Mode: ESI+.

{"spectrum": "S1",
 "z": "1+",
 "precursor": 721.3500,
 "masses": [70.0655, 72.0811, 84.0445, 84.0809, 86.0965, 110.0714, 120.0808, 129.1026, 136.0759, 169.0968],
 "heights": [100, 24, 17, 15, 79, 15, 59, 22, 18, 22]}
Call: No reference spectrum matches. Tentative formulas, best first: C31H53N4O15+ 0.09. By mass alone: 136.0759 C8H10NO+, 120.0808 C8H10N+, 110.0714 C5H8N3+, 86.0965 C5H12N+, 84.0809 C5H10N+, 84.0445 C4H6NO+, 72.0811 C4H10N+, 70.0655 C4H8N+. Commonly read as 136.0759 (tyrosine immonium), 120.0808 (phenylalanine immonium), 86.0965 (leucine or isoleucine immonium), though other structures fit. It comes off at 172 s.

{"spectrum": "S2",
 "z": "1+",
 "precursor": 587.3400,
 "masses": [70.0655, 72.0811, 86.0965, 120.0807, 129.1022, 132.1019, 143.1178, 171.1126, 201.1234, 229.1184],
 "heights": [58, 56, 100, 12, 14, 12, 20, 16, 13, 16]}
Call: Ion formula probably C26H47N6O9+. A better scan would help confirm this. (p = 0.75). It comes off at 181 s.
Peak formulas, by exact mass: 70.0655 C4H8N+ | 72.0811 C4H10N+ | 86.0965 C5H12N+ | 120.0807 C8H10N+ | 132.1019 C6H14NO2+ | 143.1178 C7H15N2O+ | 171.1126 C8H15N2O2+ | 201.1234 C9H17N2O3+ | 229.1184 C10H17N2O4+

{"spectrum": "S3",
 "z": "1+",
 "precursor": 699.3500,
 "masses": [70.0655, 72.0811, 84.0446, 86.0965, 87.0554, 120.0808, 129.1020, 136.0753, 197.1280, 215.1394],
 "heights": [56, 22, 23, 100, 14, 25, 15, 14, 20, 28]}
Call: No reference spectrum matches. No confident formula. By mass alone: 120.0808 C8H10N+, 87.0554 C3H7N2O+, 86.0965 C5H12N+, 84.0446 C4H6NO+, 72.0811 C4H10N+, 70.0655 C4H8N+. Commonly read as 120.0808 (phenylalanine immonium), 86.0965 (leucine or isoleucine immonium), 84.0446 (glutamate or glutamine fragment), though other structures fit. It comes off at 212 s.

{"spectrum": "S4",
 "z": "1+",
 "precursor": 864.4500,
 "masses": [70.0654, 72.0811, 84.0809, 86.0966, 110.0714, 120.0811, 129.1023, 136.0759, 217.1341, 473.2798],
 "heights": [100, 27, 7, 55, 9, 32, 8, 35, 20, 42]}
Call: [M+H]+ of C44H61N7O11; a weak lead is H-Tyr-Pro-Phe-Val-Glu-Pro-Ile-OH, CCC(C)C(NC(=O)C1CCCN1C(=O)C(CCC(=O)O)NC(=O)C(NC(=O)C(Cc1ccccc1)NC(=O)C1CCCN1C(=O)C(N)Cc1ccc(O)cc1)C(C)C)C(=O)O or something close to it. A better scan would help confirm this. (p = 0.59). It comes off at 224 s.
Ranked candidates for C44H61N7O11 [M+H]+: H-Tyr-Pro-Phe-Val-Glu-Pro-Ile-OH, CCC(C)C(NC(=O)C1CCCN1C(=O)C(CCC(=O)O)NC(=O)C(NC(=O)C(Cc1ccccc1)NC(=O)C1CCCN1C(=O)C(N)Cc1ccc(O)cc1)C(C)C)C(=O)O 59% | not listed 41%
Peak formulas, by exact mass: 70.0654 C4H8N+ | 72.0811 C4H10N+ | 84.0809 C5H10N+ | 86.0966 C5H12N+ | 110.0714 C5H8N3+ | 120.0811 C8H10N+ | 136.0759 C8H10NO+ | 217.1341 C13H17N2O+ | 473.2798 C30H37N2O3+

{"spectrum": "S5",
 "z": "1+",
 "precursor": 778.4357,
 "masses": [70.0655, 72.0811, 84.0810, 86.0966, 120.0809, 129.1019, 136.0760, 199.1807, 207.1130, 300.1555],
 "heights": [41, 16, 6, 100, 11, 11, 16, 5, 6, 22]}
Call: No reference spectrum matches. No confident formula. By mass alone: 136.0760 C8H10NO+, 120.0809 C8H10N+, 86.0966 C5H12N+, 84.0810 C5H10N+, 72.0811 C4H10N+, 70.0655 C4H8N+. Commonly read as 136.0760 (tyrosine immonium), 86.0966 (leucine or isoleucine immonium), 70.0655 (proline immonium), though other structures fit. It comes off at 226 s.

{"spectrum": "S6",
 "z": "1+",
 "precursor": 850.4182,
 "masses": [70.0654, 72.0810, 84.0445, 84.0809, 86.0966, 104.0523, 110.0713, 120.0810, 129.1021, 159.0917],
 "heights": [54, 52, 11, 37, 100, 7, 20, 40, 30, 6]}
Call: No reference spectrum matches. No confident formula. By mass alone: 159.0917 C10H11N2+, 120.0810 C8H10N+, 110.0713 C5H8N3+, 86.0966 C5H12N+, 84.0809 C5H10N+, 84.0445 C4H6NO+, 72.0810 C4H10N+, 70.0654 C4H8N+. Commonly read as 120.0810 (phenylalanine immonium), 110.0713 (histidine immonium), 86.0966 (leucine or isoleucine immonium), though other structures fit. It comes off at 232 s.

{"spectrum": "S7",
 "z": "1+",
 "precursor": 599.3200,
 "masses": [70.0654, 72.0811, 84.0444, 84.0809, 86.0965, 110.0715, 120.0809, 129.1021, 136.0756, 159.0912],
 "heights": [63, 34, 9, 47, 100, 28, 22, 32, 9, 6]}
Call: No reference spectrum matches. No confident formula. By mass alone: 159.0912 C10H11N2+, 136.0756 C8H10NO+, 120.0809 C8H10N+, 110.0715 C5H8N3+, 86.0965 C5H12N+, 84.0809 C5H10N+, 84.0444 C4H6NO+, 72.0811 C4H10N+, 70.0654 C4H8N+. Commonly read as 120.0809 (phenylalanine immonium), 110.0715 (histidine immonium), 86.0965 (leucine or isoleucine immonium), though other structures fit. It comes off at 232 s.

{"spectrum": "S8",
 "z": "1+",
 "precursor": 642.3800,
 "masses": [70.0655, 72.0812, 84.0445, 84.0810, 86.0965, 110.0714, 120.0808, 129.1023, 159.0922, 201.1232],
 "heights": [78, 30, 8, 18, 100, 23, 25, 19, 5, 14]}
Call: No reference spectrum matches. No confident formula. By mass alone: 159.0922 C10H11N2+, 120.0808 C8H10N+, 110.0714 C5H8N3+, 86.0965 C5H12N+, 84.0810 C5H10N+, 84.0445 C4H6NO+, 72.0812 C4H10N+, 70.0655 C4H8N+. Commonly read as 120.0808 (phenylalanine immonium), 110.0714 (histidine immonium), 86.0965 (leucine or isoleucine immonium), though other structures fit. It comes off at 232 s.

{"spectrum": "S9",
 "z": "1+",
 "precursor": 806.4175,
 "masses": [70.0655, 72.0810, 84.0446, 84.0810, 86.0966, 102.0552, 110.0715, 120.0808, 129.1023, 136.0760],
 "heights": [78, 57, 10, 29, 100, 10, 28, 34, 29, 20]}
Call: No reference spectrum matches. No confident formula. By mass alone: 136.0760 C8H10NO+, 120.0808 C8H10N+, 110.0715 C5H8N3+, 102.0552 C4H8NO2+, 86.0966 C5H12N+, 84.0810 C5H10N+, 84.0446 C4H6NO+, 72.0810 C4H10N+, 70.0655 C4H8N+. Commonly read as 136.0760 (tyrosine immonium), 120.0808 (phenylalanine immonium), 110.0715 (histidine immonium), though other structures fit. It comes off at 233 s.

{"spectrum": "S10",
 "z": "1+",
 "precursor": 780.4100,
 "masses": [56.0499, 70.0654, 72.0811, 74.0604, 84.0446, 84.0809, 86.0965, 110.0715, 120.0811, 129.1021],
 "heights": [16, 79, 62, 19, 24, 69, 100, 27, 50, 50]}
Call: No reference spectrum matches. No confident formula. By mass alone: 120.0811 C8H10N+, 110.0715 C5H8N3+, 86.0965 C5H12N+, 84.0809 C5H10N+, 84.0446 C4H6NO+, 74.0604 C3H8NO+, 72.0811 C4H10N+, 70.0654 C4H8N+, 56.0499 C3H6N+. Commonly read as 120.0811 (phenylalanine immonium), 110.0715 (histidine immonium), 86.0965 (leucine or isoleucine immonium), though other structures fit. It comes off at 237 s.

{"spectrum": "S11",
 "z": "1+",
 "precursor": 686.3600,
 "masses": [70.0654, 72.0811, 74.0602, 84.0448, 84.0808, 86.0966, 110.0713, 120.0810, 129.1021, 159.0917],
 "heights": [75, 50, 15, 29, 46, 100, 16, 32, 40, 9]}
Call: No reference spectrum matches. No confident formula. By mass alone: 159.0917 C10H11N2+, 120.0810 C8H10N+, 110.0713 C5H8N3+, 86.0966 C5H12N+, 84.0808 C5H10N+, 84.0448 C4H6NO+, 74.0602 C3H8NO+, 72.0811 C4H10N+, 70.0654 C4H8N+. Commonly read as 120.0810 (phenylalanine immonium), 110.0713 (histidine immonium), 86.0966 (leucine or isoleucine immonium), though other structures fit. It comes off at 239 s.

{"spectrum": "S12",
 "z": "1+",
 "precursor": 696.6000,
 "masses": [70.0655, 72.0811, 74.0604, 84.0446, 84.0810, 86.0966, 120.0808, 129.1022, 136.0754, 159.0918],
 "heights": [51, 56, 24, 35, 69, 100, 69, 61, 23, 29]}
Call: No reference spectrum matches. No confident formula. By mass alone: 159.0918 C10H11N2+, 136.0754 C8H10NO+, 120.0808 C8H10N+, 86.0966 C5H12N+, 84.0810 C5H10N+, 84.0446 C4H6NO+, 74.0604 C3H8NO+, 72.0811 C4H10N+, 70.0655 C4H8N+. Commonly read as 159.0918 (tryptophan immonium), 136.0754 (tyrosine immonium), 120.0808 (phenylalanine immonium), though other structures fit. It comes off at 241 s.

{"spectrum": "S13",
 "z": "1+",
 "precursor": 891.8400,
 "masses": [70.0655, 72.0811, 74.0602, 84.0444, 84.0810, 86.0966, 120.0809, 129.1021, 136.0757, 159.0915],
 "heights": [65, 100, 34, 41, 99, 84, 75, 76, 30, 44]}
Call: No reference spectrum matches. No confident formula. By mass alone: 159.0915 C10H11N2+, 136.0757 C8H10NO+, 120.0809 C8H10N+, 86.0966 C5H12N+, 84.0810 C5H10N+, 84.0444 C4H6NO+, 74.0602 C3H8NO+, 72.0811 C4H10N+, 70.0655 C4H8N+. Commonly read as 159.0915 (tryptophan immonium), 136.0757 (tyrosine immonium), 120.0809 (phenylalanine immonium), though other structures fit. It comes off at 247 s.

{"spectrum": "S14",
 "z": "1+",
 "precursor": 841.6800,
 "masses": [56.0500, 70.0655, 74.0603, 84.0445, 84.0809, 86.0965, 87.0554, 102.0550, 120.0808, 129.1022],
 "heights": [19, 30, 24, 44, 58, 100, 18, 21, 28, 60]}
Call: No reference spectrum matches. No confident formula. By mass alone: 120.0808 C8H10N+, 102.0550 C4H8NO2+, 87.0554 C3H7N2O+, 86.0965 C5H12N+, 84.0809 C5H10N+, 84.0445 C4H6NO+, 74.0603 C3H8NO+, 70.0655 C4H8N+, 56.0500 C3H6N+. Commonly read as 120.0808 (phenylalanine immonium), 86.0965 (leucine or isoleucine immonium), 84.0809 (lysine or pipecolate immonium), though other structures fit. It comes off at 255 s.

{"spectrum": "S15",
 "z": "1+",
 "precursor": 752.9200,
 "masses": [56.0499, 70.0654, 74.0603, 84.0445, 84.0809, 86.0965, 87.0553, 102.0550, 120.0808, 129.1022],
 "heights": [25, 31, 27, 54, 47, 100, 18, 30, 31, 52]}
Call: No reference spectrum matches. No confident formula. By mass alone: 120.0808 C8H10N+, 102.0550 C4H8NO2+, 87.0553 C3H7N2O+, 86.0965 C5H12N+, 84.0809 C5H10N+, 84.0445 C4H6NO+, 74.0603 C3H8NO+, 70.0654 C4H8N+, 56.0499 C3H6N+. Commonly read as 120.0808 (phenylalanine immonium), 86.0965 (leucine or isoleucine immonium), 84.0809 (lysine or pipecolate immonium), though other structures fit. It comes off at 256 s.

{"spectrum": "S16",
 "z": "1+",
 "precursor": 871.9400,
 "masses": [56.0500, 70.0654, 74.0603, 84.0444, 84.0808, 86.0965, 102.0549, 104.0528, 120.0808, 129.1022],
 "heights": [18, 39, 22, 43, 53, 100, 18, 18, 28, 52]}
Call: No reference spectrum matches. No confident formula. By mass alone: 120.0808 C8H10N+, 102.0549 C4H8NO2+, 86.0965 C5H12N+, 84.0808 C5H10N+, 84.0444 C4H6NO+, 74.0603 C3H8NO+, 70.0654 C4H8N+, 56.0500 C3H6N+. Commonly read as 120.0808 (phenylalanine immonium), 86.0965 (leucine or isoleucine immonium), 84.0808 (lysine or pipecolate immonium), though other structures fit. It comes off at 257 s.

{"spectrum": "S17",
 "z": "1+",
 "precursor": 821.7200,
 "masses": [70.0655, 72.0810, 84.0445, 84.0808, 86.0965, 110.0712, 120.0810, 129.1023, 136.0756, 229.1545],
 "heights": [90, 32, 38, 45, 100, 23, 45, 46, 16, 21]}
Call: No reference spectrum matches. No confident formula. By mass alone: 136.0756 C8H10NO+, 120.0810 C8H10N+, 110.0712 C5H8N3+, 86.0965 C5H12N+, 84.0808 C5H10N+, 84.0445 C4H6NO+, 72.0810 C4H10N+, 70.0655 C4H8N+. Commonly read as 136.0756 (tyrosine immonium), 120.0810 (phenylalanine immonium), 110.0712 (histidine immonium), though other structures fit. It comes off at 262 s.

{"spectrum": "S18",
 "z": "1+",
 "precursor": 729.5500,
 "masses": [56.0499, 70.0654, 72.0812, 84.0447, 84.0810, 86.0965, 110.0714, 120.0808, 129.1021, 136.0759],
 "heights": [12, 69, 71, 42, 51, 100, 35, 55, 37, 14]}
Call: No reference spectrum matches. Tentative formulas, best first: C37H73N6O8+ 0.22. By mass alone: 136.0759 C8H10NO+, 120.0808 C8H10N+, 110.0714 C5H8N3+, 86.0965 C5H12N+, 84.0810 C5H10N+, 84.0447 C4H6NO+, 72.0812 C4H10N+, 70.0654 C4H8N+, 56.0499 C3H6N+. Commonly read as 120.0808 (phenylalanine immonium), 110.0714 (histidine immonium), 86.0965 (leucine or isoleucine immonium), though other structures fit. It comes off at 285 s.

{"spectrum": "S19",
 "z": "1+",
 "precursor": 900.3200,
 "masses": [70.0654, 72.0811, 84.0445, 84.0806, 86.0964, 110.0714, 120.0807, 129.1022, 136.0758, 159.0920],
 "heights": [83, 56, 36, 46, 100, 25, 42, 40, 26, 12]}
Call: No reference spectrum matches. No confident formula. By mass alone: 159.0920 C10H11N2+, 136.0758 C8H10NO+, 120.0807 C8H10N+, 110.0714 C5H8N3+, 86.0964 C5H12N+, 84.0806 C5H10N+, 84.0445 C4H6NO+, 72.0811 C4H10N+, 70.0654 C4H8N+. Commonly read as 136.0758 (tyrosine immonium), 120.0807 (phenylalanine immonium), 110.0714 (histidine immonium), though other structures fit. It comes off at 303 s.

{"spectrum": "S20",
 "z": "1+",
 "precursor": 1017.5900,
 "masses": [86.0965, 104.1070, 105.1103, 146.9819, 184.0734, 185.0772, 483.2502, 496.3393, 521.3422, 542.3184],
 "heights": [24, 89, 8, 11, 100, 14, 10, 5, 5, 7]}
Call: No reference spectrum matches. No confident formula. By mass alone: 104.1070 C5H14NO+, 86.0965 C5H12N+. Commonly read as 104.1070 (choline), though other structures fit. It comes off at 365 s.

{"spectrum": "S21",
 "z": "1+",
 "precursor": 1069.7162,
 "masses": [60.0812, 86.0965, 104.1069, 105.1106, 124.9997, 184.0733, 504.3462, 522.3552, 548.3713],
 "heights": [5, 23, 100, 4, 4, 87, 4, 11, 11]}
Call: Likely the lipid LPC 18:0 (C26H54NO7P, [2M+Na]+). Another ion of the same compound would help confirm this. (p = 0.83). It comes off at 389 s.
Peak formulas, by exact mass: 60.0812 C3H10N+ | 86.0965 C5H12N+ | 104.1069 C5H14NO+

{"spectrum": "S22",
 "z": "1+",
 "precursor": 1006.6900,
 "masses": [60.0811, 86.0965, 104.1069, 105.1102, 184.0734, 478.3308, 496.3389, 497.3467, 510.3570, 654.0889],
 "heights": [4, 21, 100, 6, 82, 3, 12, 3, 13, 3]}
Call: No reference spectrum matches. No confident formula. By mass alone: 104.1069 C5H14NO+, 86.0965 C5H12N+. Commonly read as 104.1069 (choline), though other structures fit. It comes off at 392 s.

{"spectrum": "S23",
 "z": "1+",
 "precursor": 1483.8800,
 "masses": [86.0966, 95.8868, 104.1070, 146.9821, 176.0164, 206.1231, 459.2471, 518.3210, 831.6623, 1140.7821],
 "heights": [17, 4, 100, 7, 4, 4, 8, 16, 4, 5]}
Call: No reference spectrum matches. No confident formula. By mass alone: 104.1070 C5H14NO+, 86.0966 C5H12N+. Commonly read as 104.1070 (choline), 86.0966 (leucine or isoleucine immonium), though other structures fit. It comes off at 395 s.

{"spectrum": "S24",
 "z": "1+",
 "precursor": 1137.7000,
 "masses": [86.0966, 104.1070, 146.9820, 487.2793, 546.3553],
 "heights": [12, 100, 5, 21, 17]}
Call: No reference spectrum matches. No confident formula. By mass alone: 104.1070 C5H14NO+, 86.0966 C5H12N+. Commonly read as 104.1070 (choline), though other structures fit. It comes off at 411 s.

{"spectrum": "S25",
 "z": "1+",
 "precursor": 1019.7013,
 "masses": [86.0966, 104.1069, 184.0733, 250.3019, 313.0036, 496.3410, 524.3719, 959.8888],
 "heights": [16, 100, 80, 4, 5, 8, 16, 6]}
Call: Ion formula probably C50H105N2O14P2+. Another ion of the same compound would help confirm this. (p = 0.70). It comes off at 422 s.
Peak formulas, by exact mass: 86.0966 C5H12N+ | 104.1069 C5H14NO+ | 184.0733 C5H15NO4P+

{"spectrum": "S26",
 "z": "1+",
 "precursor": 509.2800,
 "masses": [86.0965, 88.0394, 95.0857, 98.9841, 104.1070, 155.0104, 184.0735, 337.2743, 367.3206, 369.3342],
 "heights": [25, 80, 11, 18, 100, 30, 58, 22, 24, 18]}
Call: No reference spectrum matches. No confident formula. By mass alone: 104.1070 C5H14NO+, 95.0857 C7H11+, 88.0394 C3H6NO2+, 86.0965 C5H12N+. Commonly read as 104.1070 (choline), though other structures fit. It comes off at 439 s.

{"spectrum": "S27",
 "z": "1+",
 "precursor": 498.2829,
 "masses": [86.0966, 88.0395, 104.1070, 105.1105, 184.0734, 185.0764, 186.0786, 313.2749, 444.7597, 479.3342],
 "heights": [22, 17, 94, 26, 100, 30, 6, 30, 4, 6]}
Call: Tentatively the lipid LPS 16:0 (C22H44NO9P, [M+H]+). (p = 0.70). It comes off at 446 s.
Peak formulas, by exact mass: 86.0966 C5H12N+ | 88.0395 C3H6NO2+ | 104.1070 C5H14NO+ | 184.0734 C5H15NO4P+ | 313.2749 C19H37O3+

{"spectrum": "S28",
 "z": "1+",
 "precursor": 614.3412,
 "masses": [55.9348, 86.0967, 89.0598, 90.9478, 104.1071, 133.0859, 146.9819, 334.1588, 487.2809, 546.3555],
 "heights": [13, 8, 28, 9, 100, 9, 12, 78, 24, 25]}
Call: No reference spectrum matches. No confident formula. By mass alone: 133.0859 C6H13O3+, 104.1071 C5H14NO+, 89.0598 C4H9O2+, 86.0967 C5H12N+. Commonly read as 104.1071 (choline), 89.0598 (polyethylene glycol unit), though other structures fit. It comes off at 464 s.

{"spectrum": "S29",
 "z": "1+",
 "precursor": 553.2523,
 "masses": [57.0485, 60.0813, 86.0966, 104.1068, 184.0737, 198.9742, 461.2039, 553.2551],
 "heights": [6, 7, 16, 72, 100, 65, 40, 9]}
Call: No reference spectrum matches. No confident formula. By mass alone: 104.1068 C5H14NO+, 86.0966 C5H12N+, 60.0813 C3H10N+. Commonly read as 104.1068 (choline), though other structures fit. It comes off at 464 s.

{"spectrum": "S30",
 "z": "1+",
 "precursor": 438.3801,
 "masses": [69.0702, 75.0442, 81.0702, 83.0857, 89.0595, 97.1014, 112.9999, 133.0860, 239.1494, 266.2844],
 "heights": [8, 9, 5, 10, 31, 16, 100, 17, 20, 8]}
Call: Ion formula C23H52NO6+; adduct and structure open. Some main peaks are unassigned, so the spectrum may be mixed. It comes off at 467 s.

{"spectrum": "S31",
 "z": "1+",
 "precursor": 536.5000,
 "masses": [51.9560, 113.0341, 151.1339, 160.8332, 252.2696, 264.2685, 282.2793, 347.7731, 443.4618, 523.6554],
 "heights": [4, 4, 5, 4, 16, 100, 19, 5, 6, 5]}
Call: Tentatively the lipid Cer 34:2;O2 (C34H65NO3, [M+H]+). (p = 0.63). It comes off at 562 s.
Peak formulas, by exact mass: 252.2696 C17H34N+ | 264.2685 C18H34N+ | 282.2793 C18H36NO+ | 443.4618 C32H59+

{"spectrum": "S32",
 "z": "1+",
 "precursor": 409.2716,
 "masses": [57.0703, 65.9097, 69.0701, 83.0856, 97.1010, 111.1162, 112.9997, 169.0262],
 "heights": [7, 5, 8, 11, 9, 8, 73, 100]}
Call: Ion C20H42O6P+, likely [M+H]+ of C20H41O6P; structure open. (p = 0.89). It comes off at 711 s.
Ranked candidates for C20H41O6P [M+H]+: CCCCCCCCCCCCCCCC1OCC(COP(=O)(O)OC)O1 (in silico) 19% | not listed 81%
Peak formulas, by exact mass: 57.0703 C4H9+ | 69.0701 C5H9+ | 83.0856 C6H11+ | 97.1010 C7H13+ | 111.1162 C8H15+ | 112.9997 CH6O4P+ | 169.0262 C4H10O5P+

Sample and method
Source: Mus musculus
Instrument: Q Exactive
Run details: extract: methanol-water (1:1); material: duodenum; method: reverse phase C18, positive ESI, Q Exactive
Project: ABX 3D Mouse Plates 1-16
MassIVE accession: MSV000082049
